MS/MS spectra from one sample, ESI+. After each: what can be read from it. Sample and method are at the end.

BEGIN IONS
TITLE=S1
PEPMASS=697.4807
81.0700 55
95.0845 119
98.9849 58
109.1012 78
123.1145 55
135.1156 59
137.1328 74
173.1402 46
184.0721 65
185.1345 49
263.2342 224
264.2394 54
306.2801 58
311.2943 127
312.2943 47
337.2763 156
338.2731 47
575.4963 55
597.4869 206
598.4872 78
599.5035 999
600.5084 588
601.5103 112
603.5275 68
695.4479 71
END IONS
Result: Ion C39H70O8P+, likely [M+H]+ of C39H69O8P; structure open. Likely class: Glycerophospholipids. This scan alone may not settle the call. Confidence 0.91. It comes off at 562 s.
Fragment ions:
  599.5035 C39H67O4+ (H3PO4 lost)
  597.4869 C39H65O4+ (H5O4P lost)
  311.2943 C20H39O2+
  137.1328 C10H17+
  109.1012 C8H13+
  98.9849 H4O4P+
  81.0700 C6H9+

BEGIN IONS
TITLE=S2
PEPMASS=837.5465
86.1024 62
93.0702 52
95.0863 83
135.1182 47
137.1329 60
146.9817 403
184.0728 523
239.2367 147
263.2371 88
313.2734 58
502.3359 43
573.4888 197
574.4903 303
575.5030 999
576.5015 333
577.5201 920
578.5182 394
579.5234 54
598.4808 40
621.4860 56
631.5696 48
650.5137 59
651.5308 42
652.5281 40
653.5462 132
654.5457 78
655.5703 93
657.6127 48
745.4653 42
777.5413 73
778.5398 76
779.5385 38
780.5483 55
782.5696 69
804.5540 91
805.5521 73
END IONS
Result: No annotation. It comes off at 570 s.

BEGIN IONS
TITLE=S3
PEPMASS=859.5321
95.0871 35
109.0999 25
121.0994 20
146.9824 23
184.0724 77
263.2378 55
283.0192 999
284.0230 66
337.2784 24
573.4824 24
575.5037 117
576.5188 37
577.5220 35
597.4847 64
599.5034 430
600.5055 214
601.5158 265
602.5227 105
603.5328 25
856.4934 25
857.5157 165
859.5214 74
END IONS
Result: Composition C45H80O13P+; not identified further. This scan alone may not settle the call. It comes off at 553 s.

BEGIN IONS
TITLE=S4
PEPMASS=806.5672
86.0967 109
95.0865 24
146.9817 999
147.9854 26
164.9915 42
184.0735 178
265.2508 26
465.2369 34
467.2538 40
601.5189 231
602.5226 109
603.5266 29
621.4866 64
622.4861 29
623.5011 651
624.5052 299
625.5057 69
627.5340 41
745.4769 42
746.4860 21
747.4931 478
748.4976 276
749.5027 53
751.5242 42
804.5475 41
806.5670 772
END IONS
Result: Ion formula probably C44H82NNaO8P+. Likely class: Glycerophospholipids. Confidence 0.74. It comes off at 540 s.
Fragment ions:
  806.5670 C44H82NNaO8P+ precursor
  751.5242 C41H77NaO8P+ (C3H5N lost)
  747.4931 C41H73NaO8P+ (C3H9N lost)
  467.2538 C23H41NaO6P+
  164.9915 C2H7NaO5P+
  146.9817 C2H5NaO4P+
  86.0967 C5H12N+

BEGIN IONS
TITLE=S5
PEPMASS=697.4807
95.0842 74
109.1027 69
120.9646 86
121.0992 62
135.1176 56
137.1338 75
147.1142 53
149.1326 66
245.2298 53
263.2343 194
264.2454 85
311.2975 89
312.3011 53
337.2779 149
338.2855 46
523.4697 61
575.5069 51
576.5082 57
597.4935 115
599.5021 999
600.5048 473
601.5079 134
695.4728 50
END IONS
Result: Ion formula probably C39H70O8P+. This scan alone may not settle the call. It comes off at 560 s.

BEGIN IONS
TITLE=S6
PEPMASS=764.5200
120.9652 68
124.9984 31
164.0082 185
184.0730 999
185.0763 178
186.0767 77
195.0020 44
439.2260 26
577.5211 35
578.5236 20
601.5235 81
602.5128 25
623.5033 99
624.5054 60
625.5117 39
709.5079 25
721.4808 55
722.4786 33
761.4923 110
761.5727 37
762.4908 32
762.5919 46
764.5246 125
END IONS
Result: Ion formula probably C41H76NNaO8P+. Likely class: Glycerophospholipids. Confidence 0.58. It comes off at 557 s.
Fragment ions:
  764.5246 C41H76NNaO8P+ precursor
  721.4808 C39H71NaO8P+ (C2H5N lost)
  195.0020 C3H9NaO6P+
  164.0082 C2H8NNaO4P+

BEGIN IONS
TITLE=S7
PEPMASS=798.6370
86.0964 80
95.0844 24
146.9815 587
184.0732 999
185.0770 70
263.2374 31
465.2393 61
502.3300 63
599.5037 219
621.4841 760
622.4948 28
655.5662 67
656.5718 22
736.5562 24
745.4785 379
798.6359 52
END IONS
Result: Ion C46H89NO7P+, likely [M+H]+ of C46H88NO7P; structure open. Confidence 0.84. It comes off at 569 s.
Fragment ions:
  798.6359 C46H89NO7P+ precursor
  655.5662 C43H75O4+ (C3H14NO3P lost)
  621.4841 C34H70O7P+ (C12H19N lost)
  502.3300 C26H49NO6P+
  86.0964 C5H12N+

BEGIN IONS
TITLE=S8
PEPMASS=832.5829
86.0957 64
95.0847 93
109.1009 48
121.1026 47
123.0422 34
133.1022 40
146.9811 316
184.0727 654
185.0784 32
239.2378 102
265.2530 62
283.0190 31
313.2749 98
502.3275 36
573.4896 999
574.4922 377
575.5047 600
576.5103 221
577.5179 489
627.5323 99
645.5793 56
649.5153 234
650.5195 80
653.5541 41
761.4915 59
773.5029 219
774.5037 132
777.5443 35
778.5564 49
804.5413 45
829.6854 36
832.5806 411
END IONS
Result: Ion formula probably C46H84NNaO8P+. Likely class: Glycerophospholipids. This scan alone may not settle the call. Confidence 0.73. It comes off at 569 s.
Fragment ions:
  832.5806 C46H84NNaO8P+ precursor
  774.5037 C42H74NNaO8P+ (C4H10 lost)
  627.5323 C39H72NaO4+
  575.5047 C37H67O4+
  573.4896 C37H65O4+
  313.2749 C19H37O3+
  265.2530 C18H33O+
  239.2378 C16H31O+
  146.9811 C2H5NaO4P+
  109.1009 C8H13+
  95.0847 C7H11+
  86.0957 C5H12N+

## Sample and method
Instrument: maXis
This injection: blank or medium control
Method: C18 RP-UPLC, Bruker maXis Impact QTOF
Extract: ethanol
Material: food
Data set: ONR - Human Diet - QTOF
MassIVE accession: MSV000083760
